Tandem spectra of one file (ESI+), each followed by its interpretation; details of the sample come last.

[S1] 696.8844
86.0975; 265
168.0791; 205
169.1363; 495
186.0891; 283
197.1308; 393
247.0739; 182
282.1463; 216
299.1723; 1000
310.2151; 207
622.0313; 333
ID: Fragments with one fitting formula: 86.0975 C5H12N+. Possible markers: 86.0975 (leucine or isoleucine immonium). RT 4.6 min.

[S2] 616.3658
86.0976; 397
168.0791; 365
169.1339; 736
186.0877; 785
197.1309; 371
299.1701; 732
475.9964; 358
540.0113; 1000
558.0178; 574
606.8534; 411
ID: Fragments with one fitting formula: 86.0976 C5H12N+. Possible markers: 86.0976 (leucine or isoleucine immonium). RT 4.6 min.

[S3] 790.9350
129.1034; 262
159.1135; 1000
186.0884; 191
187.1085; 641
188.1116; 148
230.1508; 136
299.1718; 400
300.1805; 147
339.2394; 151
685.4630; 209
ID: Fragments with one fitting formula: 129.1034 C6H13N2O+. RT 4.6 min.

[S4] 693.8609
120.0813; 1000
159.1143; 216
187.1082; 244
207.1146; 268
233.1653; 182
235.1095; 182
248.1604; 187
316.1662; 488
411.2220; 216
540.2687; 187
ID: Fragments with one fitting formula: 120.0813 C8H10N+. Possible markers: 120.0813 (phenylalanine immonium). RT 4.7 min.

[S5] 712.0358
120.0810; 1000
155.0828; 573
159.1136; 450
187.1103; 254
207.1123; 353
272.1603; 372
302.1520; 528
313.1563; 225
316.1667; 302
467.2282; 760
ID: Fragments with one fitting formula: 120.0810 C8H10N+. Possible markers: 120.0810 (phenylalanine immonium). RT 4.8 min.

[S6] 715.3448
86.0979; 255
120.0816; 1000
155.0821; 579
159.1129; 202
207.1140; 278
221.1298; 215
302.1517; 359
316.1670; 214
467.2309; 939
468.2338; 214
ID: C38H47N6O8+; most likely C38H46N6O8 as [M+H]+. No structure assigned. RT 4.8 min.
Peak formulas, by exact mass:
  86.0979 = C5H12N+
  120.0816 = C8H10N+
  155.0821 = C7H11N2O2+
  159.1129 = C7H15N2O2+
  207.1140 = C11H15N2O2+
  221.1298 = C12H17N2O2+
  302.1517 = C16H20N3O3+
  316.1670 = C17H22N3O3+
  467.2309 = C25H31N4O5+

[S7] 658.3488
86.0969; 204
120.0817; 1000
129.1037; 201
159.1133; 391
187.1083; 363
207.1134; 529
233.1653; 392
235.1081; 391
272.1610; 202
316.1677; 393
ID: Fragments with one fitting formula: 129.1037 C6H13N2O+, 120.0817 C8H10N+, 86.0969 C5H12N+. Possible markers: 120.0817 (phenylalanine immonium), 86.0969 (leucine or isoleucine immonium). RT 4.8 min.

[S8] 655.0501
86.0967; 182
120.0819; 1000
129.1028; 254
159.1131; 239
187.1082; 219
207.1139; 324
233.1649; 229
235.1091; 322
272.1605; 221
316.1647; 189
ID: Fragments with one fitting formula: 120.0819 C8H10N+, 86.0967 C5H12N+. Possible markers: 120.0819 (phenylalanine immonium), 86.0967 (leucine or isoleucine immonium). RT 4.8 min.

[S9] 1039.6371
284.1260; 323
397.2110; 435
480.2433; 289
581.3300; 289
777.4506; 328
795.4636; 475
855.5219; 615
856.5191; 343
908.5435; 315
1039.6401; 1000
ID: Ion formula probably C49H87N10O14+. RT 4.9 min.
Peak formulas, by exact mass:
  908.5435 = C44H74N7O13+ (C5H13N3O lost)
  1039.6401 = C49H87N10O14+ precursor

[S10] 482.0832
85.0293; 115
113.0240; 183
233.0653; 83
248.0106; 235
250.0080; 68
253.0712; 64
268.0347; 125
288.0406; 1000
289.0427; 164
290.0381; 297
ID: Ion formula probably C19H20ClF3NO8+. RT 5.1 min.
Peak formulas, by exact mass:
  85.0293 = C4H5O2+
  113.0240 = C5H5O3+
  233.0653 = C7H12F3O5+
  248.0106 = C10H6ClF3NO+

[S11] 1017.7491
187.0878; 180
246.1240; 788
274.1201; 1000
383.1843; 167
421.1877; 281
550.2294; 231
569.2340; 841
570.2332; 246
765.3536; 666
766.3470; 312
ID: Unknown. RT 5.1 min.

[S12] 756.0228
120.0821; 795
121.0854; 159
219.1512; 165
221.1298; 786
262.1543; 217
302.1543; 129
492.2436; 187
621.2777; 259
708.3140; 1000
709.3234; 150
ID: Fragments with one fitting formula: 120.0821 C8H10N+. Possible markers: 120.0821 (phenylalanine immonium). RT 5.1 min.

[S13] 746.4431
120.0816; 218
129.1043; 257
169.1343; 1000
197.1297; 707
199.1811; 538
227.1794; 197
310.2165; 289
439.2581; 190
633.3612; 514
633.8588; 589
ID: Fragments with one fitting formula: 120.0816 C8H10N+. Possible markers: 120.0816 (phenylalanine immonium). RT 5.2 min.

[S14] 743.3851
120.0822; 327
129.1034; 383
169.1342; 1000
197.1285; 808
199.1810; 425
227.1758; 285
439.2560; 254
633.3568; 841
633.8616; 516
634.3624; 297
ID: Fragments with one fitting formula: 129.1034 C6H13N2O+, 120.0822 C8H10N+. Possible markers: 120.0822 (phenylalanine immonium). RT 5.2 min.

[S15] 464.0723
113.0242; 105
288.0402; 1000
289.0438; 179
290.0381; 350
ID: Neutral losses: C6H8O6 to 288.0402. Fragments with one fitting formula: 113.0242 C5H5O3+. RT 5.4 min.

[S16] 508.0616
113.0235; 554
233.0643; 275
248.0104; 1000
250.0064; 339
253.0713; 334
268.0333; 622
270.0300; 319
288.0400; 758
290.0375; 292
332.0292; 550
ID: C20H18ClF3NO9+; most likely C20H17ClF3NO9 as [M+H]+. No structure assigned. Class: Organooxygen compounds. RT 5.4 min.
Candidates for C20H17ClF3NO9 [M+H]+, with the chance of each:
  O=C1Nc2c(OC3OC(C(=O)O)C(O)C(O)C3O)cc(Cl)cc2C(C#CC2CC2)(C(F)(F)F)O1: 0.47
  O=C1Nc2cc(OC3OC(C(=O)O)C(O)C(O)C3O)c(Cl)cc2C(C#CC2CC2)(C(F)(F)F)O1 (in silico): 0.03
  none of these: 0.50
Peak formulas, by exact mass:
  113.0235 = C5H5O3+
  248.0104 = C10H6ClF3NO+
  253.0713 = C12H13O6+
  270.0300 = C13H8ClF3N+
  290.0375 = C18H9ClNO+
  332.0292 = C17H9ClF2NO2+ (C3H9FO7 lost)

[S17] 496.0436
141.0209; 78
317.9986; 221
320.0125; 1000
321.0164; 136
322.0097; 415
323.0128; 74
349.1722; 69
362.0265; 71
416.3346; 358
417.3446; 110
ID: Neutral losses: C6H8O6 to 320.0125. RT 5.6 min.

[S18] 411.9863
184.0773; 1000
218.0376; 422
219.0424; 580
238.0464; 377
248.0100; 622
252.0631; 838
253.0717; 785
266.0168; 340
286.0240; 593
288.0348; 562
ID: Tentatively O=C1Nc2c(OS(=O)(=O)O)cc(Cl)cc2C(C#CC2CC2)(C(F)(F)F)O1 or a related isomer (C14H9ClF3NO6S, [M+H]+). RT 5.8 min.
Candidates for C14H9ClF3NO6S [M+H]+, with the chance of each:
  O=C1Nc2c(OS(=O)(=O)O)cc(Cl)cc2C(C#CC2CC2)(C(F)(F)F)O1: 0.41
  O=C1Nc2cc(OS(=O)(=O)O)c(Cl)cc2C(C#CC2CC2)(C(F)(F)F)O1 (in silico): 0.05
  none of these: 0.54
Peak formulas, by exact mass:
  184.0773 = C12H10NO+
  218.0376 = C12H9ClNO+ (C2HF3O5S lost)
  219.0424 = C13H6F3+ (CH4ClNO6S lost)
  252.0631 = C13H9F3NO+ (CHClO5S lost)
  253.0717 = C13H10F3NO+•
  286.0240 = C13H8ClF3NO+ (CH2O5S lost)

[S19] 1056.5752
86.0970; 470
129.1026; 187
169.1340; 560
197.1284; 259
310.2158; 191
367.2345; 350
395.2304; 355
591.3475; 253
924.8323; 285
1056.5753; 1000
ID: Fragments with one fitting formula: 86.0970 C5H12N+. Possible markers: 86.0970 (leucine or isoleucine immonium). RT 6.0 min.

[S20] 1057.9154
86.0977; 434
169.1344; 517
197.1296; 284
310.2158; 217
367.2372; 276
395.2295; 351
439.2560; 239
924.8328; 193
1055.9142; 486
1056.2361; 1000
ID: Fragments with one fitting formula: 86.0977 C5H12N+. Possible markers: 86.0977 (leucine or isoleucine immonium). RT 6.0 min.

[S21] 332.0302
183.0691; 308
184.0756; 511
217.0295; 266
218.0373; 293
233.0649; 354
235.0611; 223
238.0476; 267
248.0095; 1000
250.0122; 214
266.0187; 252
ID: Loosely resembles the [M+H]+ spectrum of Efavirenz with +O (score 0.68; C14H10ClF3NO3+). RT 6.2 min.

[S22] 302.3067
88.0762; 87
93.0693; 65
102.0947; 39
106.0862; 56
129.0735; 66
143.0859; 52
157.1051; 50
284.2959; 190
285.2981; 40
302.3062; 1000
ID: C18H40NO2+; most likely C18H39NO2 as [M+H]+. No structure assigned. RT 6.4 min.

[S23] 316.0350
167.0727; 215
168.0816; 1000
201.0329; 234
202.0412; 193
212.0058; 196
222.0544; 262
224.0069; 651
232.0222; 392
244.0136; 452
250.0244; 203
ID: Tentatively Efavirenz, O=C1Nc2ccc(Cl)cc2C(C#CC2CC2)(C(F)(F)F)O1 (C14H9ClF3NO2, [M+H]+). Class: Benzoxazines. RT 6.6 min.
Candidates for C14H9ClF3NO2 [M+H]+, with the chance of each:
  Efavirenz, O=C1Nc2ccc(Cl)cc2C(C#CC2CC2)(C(F)(F)F)O1: 0.65
  C#CC1(C2(C(F)(F)F)OC(=O)Nc3ccc(Cl)cc32)CC1: 0.11
  CC=CC#CC1(C(F)(F)F)OC(=O)Nc2ccc(Cl)cc21: 0.04
  C=C(C)C#CC1(C(F)(F)F)OC(=O)Nc2ccc(Cl)cc21: 0.03
  O=C1OC(C#CC2CC2)(C(F)(F)F)c2ccccc2N1Cl: 0.03
  none of these: 0.14
Peak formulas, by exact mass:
  168.0816 = C12H10N+ (C2ClF3O2 lost)
  212.0058 = C10H6ClFO2+•
  222.0544 = C12H7F3N+ (C2H3ClO2 lost)
  244.0136 = C11H6ClF3N+ (C3H4O2 lost)

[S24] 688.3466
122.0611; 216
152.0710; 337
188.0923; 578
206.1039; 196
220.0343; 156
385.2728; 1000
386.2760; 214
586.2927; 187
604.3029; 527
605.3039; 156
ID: Tentatively CCC=CCC=CCC=CCC=CCC=CCC=CCCC(=O)OC(CO)COP(=O)(O)OCCNCC1(O)OCC(O)C(O)C1O or a related isomer (C33H54NO12P, [M+H]+). RT 6.6 min.
Candidates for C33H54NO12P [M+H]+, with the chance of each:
  CCC=CCC=CCC=CCC=CCC=CCC=CCCC(=O)OC(CO)COP(=O)(O)OCCNCC1(O)OCC(O)C(O)C1O: 0.37
  CCC=CCC=CCC=CCC=CCC=CCC=CCCC(=O)OCC(O)COP(=O)(O)OCCNCC1(O)OCC(O)C(O)C1O: 0.33
  none of these: 0.30
Peak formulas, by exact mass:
  122.0611 = C7H8NO+
  152.0710 = C8H10NO2+
  188.0923 = C8H14NO4+
  206.1039 = C8H16NO5+
  385.2728 = C18H42O6P+
  604.3029 = C29H49O11P+•

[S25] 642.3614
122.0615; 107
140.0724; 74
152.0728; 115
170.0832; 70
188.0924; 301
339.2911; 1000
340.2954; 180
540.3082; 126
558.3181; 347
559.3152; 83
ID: Fragments with one fitting formula: 170.0832 C8H12NO3+, 140.0724 C7H10NO2+, 122.0615 C7H8NO+. RT 7.0 min.

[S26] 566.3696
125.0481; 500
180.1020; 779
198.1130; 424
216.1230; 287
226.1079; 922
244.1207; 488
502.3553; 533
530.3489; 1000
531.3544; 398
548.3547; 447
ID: Neutral losses: 2 H2O to 530.3489, CH2O2 + H2O to 502.3553. RT 7.1 min.

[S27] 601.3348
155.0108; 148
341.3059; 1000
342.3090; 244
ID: Probably LPI 18:0, C27H53O12P, as [M+H]+. RT 7.5 min.
Peak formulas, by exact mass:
  155.0108 = C3H8O5P+
  341.3059 = C21H41O3+

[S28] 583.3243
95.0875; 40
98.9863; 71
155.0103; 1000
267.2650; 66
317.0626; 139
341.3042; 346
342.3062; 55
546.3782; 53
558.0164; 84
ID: Probably LPI 18:0, C27H53O12P, as [M+H-H2O]+. RT 7.5 min.
Peak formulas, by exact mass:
  155.0103 = C3H8O5P+

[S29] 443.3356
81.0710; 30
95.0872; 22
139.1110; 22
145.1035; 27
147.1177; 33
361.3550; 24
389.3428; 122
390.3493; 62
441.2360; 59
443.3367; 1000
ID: Fragments with one fitting formula: 147.1177 C11H15+, 81.0710 C6H9+. RT 8.2 min.

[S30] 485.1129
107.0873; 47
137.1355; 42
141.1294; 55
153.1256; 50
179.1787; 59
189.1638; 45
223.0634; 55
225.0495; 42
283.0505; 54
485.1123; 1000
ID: Ion formula C23H21F3N2NaO3S+; adduct and structure open. Another ion of the same compound would help confirm this. RT 8.3 min.

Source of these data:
Organism or sample type: Homo sapiens
Instrument: maXis
Study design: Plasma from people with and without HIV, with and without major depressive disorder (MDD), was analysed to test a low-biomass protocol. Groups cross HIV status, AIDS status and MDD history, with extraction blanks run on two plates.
Mdd onset: Before HIV
Material: blood plasma
Clinical group: HIV+, Current MDD
Study: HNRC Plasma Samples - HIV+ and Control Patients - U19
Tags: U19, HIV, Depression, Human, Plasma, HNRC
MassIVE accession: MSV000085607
